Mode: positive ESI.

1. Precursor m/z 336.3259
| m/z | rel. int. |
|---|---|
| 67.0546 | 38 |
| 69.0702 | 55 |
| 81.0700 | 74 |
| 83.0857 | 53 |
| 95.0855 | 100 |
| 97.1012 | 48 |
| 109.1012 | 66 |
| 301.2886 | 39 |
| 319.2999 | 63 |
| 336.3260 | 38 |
Tentatively the lipid FA 22:2 amide (C22H41NO, [M+H]+). Elutes at 7.2 min.
Peak formulas, by exact mass: m/z 67.0546 C5H7+; m/z 69.0702 C5H9+; m/z 81.0700 C6H9+; m/z 83.0857 C6H11+; m/z 95.0855 C7H11+; m/z 97.1012 C7H13+; m/z 109.1012 C8H13+; m/z 301.2886 C22H37+ (H2O + NH3 lost); m/z 319.2999 C22H39O+ (NH3 lost); m/z 336.3260 C22H42NO+ (precursor)

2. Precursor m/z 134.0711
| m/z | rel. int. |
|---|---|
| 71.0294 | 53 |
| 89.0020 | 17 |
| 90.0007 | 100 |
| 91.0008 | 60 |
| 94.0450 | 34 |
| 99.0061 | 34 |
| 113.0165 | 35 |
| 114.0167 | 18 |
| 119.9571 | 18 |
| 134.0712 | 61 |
Tentative composition C7H8N3+. The call may need more than this one scan. Some main peaks are unassigned, so the spectrum may be mixed. Elutes at 7.2 min.

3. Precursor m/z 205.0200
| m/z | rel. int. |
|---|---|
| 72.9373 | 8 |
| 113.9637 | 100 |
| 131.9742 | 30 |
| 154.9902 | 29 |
Reads as inorganic or metal-containing ion. Elutes at 7.2 min.

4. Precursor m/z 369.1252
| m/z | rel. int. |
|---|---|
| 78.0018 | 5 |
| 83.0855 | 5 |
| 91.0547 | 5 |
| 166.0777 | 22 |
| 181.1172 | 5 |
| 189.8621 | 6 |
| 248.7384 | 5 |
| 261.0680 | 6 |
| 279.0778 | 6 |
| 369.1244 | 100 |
Ion C21H22O4P+, likely [M+H]+ of C21H21O4P; structure open. Elutes at 7.2 min.
Peak formulas, by exact mass: m/z 83.0855 C6H11+; m/z 91.0547 C7H7+; m/z 166.0777 C13H10+•; m/z 261.0680 C14H14O3P+; m/z 279.0778 C14H16O4P+ (C7H6 lost); m/z 369.1244 C21H22O4P+ (precursor)
Ranked candidates for C21H21O4P [M+H]+: 30% Tri-o-tolyl phosphate, Cc1ccccc1OP(=O)(Oc1ccccc1C)Oc1ccccc1C; 20% Tris(4-methylphenyl) phosphate, Cc1ccc(OP(=O)(Oc2ccc(C)cc2)Oc2ccc(C)cc2)cc1; 12% Cc1ccc(OP(=O)(Oc2cccc(C)c2)Oc2cccc(C)c2)cc1; 8% Tri-m-Tolyl Phosphate, Cc1cccc(OP(=O)(Oc2cccc(C)c2)Oc2cccc(C)c2)c1; 30% other

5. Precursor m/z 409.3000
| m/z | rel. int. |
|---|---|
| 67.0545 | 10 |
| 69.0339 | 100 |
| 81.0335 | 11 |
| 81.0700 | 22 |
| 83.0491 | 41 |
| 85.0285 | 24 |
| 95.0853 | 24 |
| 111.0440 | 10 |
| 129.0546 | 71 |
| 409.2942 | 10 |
By mass alone: 129.0546 C6H9O3+, 111.0440 C6H7O2+, 95.0853 C7H11+, 85.0285 C4H5O2+, 83.0491 C5H7O+, 81.0700 C6H9+, 81.0335 C5H5O+, 69.0339 C4H5O+, 67.0545 C5H7+. No confident formula. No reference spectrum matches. Elutes at 7.2 min.

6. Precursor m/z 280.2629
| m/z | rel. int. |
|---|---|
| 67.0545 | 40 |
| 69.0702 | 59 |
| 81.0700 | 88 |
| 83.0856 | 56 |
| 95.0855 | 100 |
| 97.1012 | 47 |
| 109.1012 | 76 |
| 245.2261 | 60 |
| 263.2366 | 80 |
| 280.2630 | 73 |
Composition C18H34NO+; not identified further. Class: Fatty Acyls. Elutes at 7.3 min.
Peak formulas, by exact mass: m/z 67.0545 C5H7+; m/z 69.0702 C5H9+; m/z 81.0700 C6H9+; m/z 83.0856 C6H11+; m/z 95.0855 C7H11+; m/z 97.1012 C7H13+; m/z 109.1012 C8H13+; m/z 245.2261 C18H29+ (H2O + NH3 lost); m/z 263.2366 C18H31O+ (NH3 lost); m/z 280.2630 C18H34NO+ (precursor)

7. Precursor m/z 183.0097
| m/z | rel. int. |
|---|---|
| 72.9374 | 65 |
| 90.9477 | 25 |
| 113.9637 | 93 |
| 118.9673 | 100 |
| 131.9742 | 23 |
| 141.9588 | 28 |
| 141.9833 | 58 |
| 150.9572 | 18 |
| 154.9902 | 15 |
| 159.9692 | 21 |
Reads as inorganic or metal-containing ion. Elutes at 7.3 min.

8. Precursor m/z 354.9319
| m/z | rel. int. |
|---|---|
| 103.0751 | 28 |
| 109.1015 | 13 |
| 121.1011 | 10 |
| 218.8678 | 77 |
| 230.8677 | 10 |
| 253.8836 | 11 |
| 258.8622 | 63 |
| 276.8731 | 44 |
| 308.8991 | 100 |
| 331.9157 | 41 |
Reads as inorganic or metal-containing ion. Elutes at 7.3 min.

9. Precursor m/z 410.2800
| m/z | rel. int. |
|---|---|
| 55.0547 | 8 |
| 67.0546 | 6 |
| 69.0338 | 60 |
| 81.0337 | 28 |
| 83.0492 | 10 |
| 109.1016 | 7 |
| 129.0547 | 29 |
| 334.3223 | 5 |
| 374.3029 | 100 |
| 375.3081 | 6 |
Mass differences fit HCl to 374.3029. By mass alone: 129.0547 C6H9O3+, 109.1016 C8H13+, 83.0492 C5H7O+, 81.0337 C5H5O+, 69.0338 C4H5O+, 67.0546 C5H7+, 55.0547 C4H7+. No confident formula. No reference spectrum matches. Elutes at 7.3 min.

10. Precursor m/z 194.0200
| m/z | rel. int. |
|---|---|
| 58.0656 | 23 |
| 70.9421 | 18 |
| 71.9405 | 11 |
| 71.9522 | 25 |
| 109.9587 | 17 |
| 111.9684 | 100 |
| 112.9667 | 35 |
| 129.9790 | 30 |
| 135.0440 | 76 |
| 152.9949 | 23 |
Reads as inorganic or metal-containing ion. Elutes at 7.3 min.

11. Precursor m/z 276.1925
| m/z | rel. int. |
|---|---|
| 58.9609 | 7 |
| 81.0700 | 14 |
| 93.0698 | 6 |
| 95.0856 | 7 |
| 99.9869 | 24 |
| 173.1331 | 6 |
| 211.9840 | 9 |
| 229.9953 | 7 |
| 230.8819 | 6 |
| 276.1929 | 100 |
By mass alone: 95.0856 C7H11+, 93.0698 C7H9+, 81.0700 C6H9+. No confident formula. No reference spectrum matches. Elutes at 7.3 min.

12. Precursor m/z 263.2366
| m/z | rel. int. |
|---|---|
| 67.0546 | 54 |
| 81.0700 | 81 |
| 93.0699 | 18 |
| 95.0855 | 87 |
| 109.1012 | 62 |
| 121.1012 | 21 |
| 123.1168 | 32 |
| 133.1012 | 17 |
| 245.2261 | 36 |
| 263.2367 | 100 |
Composition C18H31O+; not identified further. Class: Fatty Acyls. Elutes at 7.4 min.
Peak formulas, by exact mass: m/z 67.0546 C5H7+; m/z 81.0700 C6H9+; m/z 93.0699 C7H9+; m/z 95.0855 C7H11+; m/z 109.1012 C8H13+; m/z 121.1012 C9H13+; m/z 123.1168 C9H15+; m/z 133.1012 C10H13+; m/z 245.2261 C18H29+ (H2O lost); m/z 263.2367 C18H31O+ (precursor)

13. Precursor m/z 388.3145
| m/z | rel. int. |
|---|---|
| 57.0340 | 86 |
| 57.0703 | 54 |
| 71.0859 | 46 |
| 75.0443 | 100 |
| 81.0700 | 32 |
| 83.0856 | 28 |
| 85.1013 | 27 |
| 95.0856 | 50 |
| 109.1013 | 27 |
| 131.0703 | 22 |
By mass alone: 131.0703 C6H11O3+, 109.1013 C8H13+, 95.0856 C7H11+, 85.1013 C6H13+, 83.0856 C6H11+, 81.0700 C6H9+, 75.0443 C3H7O2+, 71.0859 C5H11+, 57.0703 C4H9+, 57.0340 C3H5O+. No confident formula. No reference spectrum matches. Elutes at 7.4 min.

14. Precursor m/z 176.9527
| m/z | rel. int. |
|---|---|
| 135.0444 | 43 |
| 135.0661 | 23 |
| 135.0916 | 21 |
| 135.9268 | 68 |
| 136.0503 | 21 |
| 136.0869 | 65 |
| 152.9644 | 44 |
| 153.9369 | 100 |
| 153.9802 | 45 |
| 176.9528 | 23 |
No confident formula. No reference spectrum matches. Elutes at 7.4 min.

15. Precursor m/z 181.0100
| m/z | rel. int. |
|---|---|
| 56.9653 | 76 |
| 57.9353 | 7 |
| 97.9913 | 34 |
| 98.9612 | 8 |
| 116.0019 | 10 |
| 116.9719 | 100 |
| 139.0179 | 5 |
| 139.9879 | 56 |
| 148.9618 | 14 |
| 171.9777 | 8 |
Reads as inorganic or metal-containing ion. Elutes at 7.4 min.

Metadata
Instrument: Q Exactive
Study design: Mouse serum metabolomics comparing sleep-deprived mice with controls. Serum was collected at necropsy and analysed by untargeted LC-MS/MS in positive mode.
Run type: blank
Method: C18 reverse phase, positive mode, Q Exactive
Study: ONR Primary - plasma
MassIVE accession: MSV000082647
